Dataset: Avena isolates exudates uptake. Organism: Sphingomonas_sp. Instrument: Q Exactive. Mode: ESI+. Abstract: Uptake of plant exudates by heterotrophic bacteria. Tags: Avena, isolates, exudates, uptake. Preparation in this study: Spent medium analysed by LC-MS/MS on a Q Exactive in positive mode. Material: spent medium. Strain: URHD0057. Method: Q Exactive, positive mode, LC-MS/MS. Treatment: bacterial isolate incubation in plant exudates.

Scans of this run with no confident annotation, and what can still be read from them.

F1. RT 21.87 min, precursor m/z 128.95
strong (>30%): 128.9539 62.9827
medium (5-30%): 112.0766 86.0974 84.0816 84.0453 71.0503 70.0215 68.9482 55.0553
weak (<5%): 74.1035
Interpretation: No confident formula. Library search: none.

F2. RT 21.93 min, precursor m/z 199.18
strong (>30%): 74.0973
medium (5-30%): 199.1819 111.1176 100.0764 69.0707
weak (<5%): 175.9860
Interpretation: By mass alone: 111.1176 C8H15+, 100.0764 C5H10NO+, 74.0973 C4H12N+, 69.0707 C5H9+. No confident formula. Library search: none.

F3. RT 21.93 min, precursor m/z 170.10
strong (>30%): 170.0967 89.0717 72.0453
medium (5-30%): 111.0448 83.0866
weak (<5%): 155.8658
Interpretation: By mass alone: 89.0717 C3H9N2O+, 83.0866 C6H11+. No confident formula. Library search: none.
